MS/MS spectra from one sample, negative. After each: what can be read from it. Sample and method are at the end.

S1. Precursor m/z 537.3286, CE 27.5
57.035/9 = C3H5O-
59.014/43 = C2H3O2-
63.962/10
71.014/47 = C3H3O2-
72.993/10 = C2HO3-
73.030/17 = C3H5O2-
83.014/10 = C4H3O2-
85.030/29 = C4H5O2-
89.025/18 = C3H5O3-
101.024/41 = C4H5O3-
113.025/19 = C5H5O3-
124.017/19 = C6H4O3-•
125.025/33 = C6H5O3-
135.984/30
149.025/8 = C8H5O3-
149.996/29
161.046/14 = C6H9O5-
168.007/52 = C7H4O5-•
175.003/9
190.027/26 = C10H6O4-•
201.150/9 = C11H21O3-
203.129/9 = C10H19O4-
205.051/24 = C11H9O4-
331.067/14
363.203/100 = C17H31O8-
375.275/8 = C20H39O6-
519.317/9 = C26H47O10- (H2O lost)
537.328/43 = C26H49O11- precursor
-> C26H49O11-; most likely C26H50O11 as [M-H]-. No structure assigned.
Ranked candidates for C26H50O11 [M-H]-: CCCCCCCCCCCCCCOC1OC(CO)C(OC2OC(CO)C(O)C(O)C2O)C(O)C1O 0.35 | CCCCCCCCCCCCCCOC1C(O)OC(CO)C(OC2OC(CO)C(O)C(O)C2O)C1O 0.06 | CCCCCCCCCCCCC(C)OC1OC(CO)C(OC2OC(CO)C(O)C(O)C2O)C(O)C1O 0.04 | none of these 0.55

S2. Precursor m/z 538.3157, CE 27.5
59.014/27 = C2H3O2-
61.988/5
78.959/20 = O3P-
152.996/2
168.043/3
224.069/8 = C7H15NO5P-
239.202/100 = C15H27O2-
240.205/4
242.080/2
464.278/60 = C22H43NO7P- (C3H6O2 lost)
465.283/4
-> The ion is C25H49NO9P-. Class: Glycerophospholipids.

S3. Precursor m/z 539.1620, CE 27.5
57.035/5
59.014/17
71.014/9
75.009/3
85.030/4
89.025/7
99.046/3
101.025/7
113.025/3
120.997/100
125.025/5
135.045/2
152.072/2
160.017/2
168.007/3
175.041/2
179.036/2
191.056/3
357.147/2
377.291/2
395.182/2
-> Small ions: 101.025 C4H5O3-, 89.025 C3H5O3-, 71.014 C3H3O2-, 59.014 C2H3O2-. Formula: undetermined. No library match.

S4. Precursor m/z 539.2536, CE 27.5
63.962/1
71.014/7 = C3H3O2-
73.030/1
78.986/5 = CH3O2S-
79.957/9
80.965/60 = HO3S-
85.029/3 = C4H5O2-
87.009/2
94.981/14 = CH3O3S-
96.960/1
97.029/1
101.024/2
106.981/3 = C2H3O3S-
122.976/3 = C2H3O4S-
125.025/3 = C6H5O3-
134.976/5 = C3H3O4S-
148.992/5 = C4H5O4S-
152.987/5 = C3H5O5S-
164.986/11 = C4H5O5S-
206.997/2 = C6H7O6S-
225.008/15 = C6H9O7S-
239.202/2
299.044/3 = C9H15O9S-
539.254/100 = C24H43O11S- precursor
-> C24H43O11S-; most likely C24H44O11S as [M-H]-. No structure assigned. Class: Glycerolipids.

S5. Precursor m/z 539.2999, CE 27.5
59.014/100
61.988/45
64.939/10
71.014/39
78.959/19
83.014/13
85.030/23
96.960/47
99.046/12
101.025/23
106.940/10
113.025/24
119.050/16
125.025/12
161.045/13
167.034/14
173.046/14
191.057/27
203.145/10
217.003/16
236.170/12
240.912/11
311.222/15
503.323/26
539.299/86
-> Small ions: 125.025 C6H5O3-, 119.050 C8H7O-, 113.025 C5H5O3-, 101.025 C4H5O3-, 99.046 C5H7O2-, 85.030 C4H5O2-, 83.014 C4H3O2-, 71.014 C3H3O2-, 59.014 C2H3O2-. Commonly read as 113.025 (hexuronic acid or hexose fragment), though other structures fit. Formula: undetermined. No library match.

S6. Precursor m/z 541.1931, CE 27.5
59.014/4 = C2H3O2-
71.014/3
89.024/3
96.960/6
101.024/2
149.025/3
151.004/3
164.048/2
166.027/6
173.046/2
181.051/7 = C9H9O4-
191.057/4
199.041/2
215.036/3
223.062/2
230.059/3
240.043/3
243.030/7 = C13H7O5-
258.054/7
271.025/6
273.076/4
286.050/3
301.072/57 = C16H13O6-
302.076/4
316.095/39 = C17H16O6-•
331.119/100 = C18H19O6-
332.123/5
379.140/19 = C19H23O8-
-> Best ion formula, uncertain: C25H33O13-. The call may need more than this one scan.

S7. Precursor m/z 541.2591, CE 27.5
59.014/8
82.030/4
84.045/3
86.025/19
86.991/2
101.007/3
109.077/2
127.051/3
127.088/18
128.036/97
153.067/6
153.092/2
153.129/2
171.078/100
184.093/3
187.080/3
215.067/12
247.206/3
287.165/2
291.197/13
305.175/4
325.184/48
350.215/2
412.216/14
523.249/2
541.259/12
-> Neutral losses: C5H7NO3 to 412.216. Formula candidates: C26H41N2O8S- 0.85. The first would be C26H42N2O8S as [M-H]-. Assuming C26H41N2O8S-: assigned ions: 412.216 C21H34NO5S-, 325.184 C18H29O3S-, 291.197 C18H27O3-, 215.067 C8H11N2O5-, 171.078 C7H11N2O3-, 153.067 C7H9N2O2-, 128.036 C5H6NO3-, 127.088 C6H11N2O-, 86.025 C3H4NO2-, 59.014 C2H3O2-. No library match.

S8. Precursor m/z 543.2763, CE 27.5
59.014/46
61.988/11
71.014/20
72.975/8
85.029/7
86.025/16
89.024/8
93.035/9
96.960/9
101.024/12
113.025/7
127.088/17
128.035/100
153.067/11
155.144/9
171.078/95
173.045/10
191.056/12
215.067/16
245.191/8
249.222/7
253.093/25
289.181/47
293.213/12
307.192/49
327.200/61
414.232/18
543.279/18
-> Small ions: 171.078 C7H11N2O3-, 155.144 C10H19O-, 128.035 C5H6NO3-, 127.088 C6H11N2O-, 113.025 C5H5O3-, 101.024 C4H5O3-, 93.035 C6H5O-, 89.024 C3H5O3-, 86.025 C3H4NO2-, 85.029 C4H5O2-, 71.014 C3H3O2-, 59.014 C2H3O2-. Formula: undetermined. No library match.

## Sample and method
Species named by the depositors: Phyllostachys edulis
Acquired on: Q Exactive
Study: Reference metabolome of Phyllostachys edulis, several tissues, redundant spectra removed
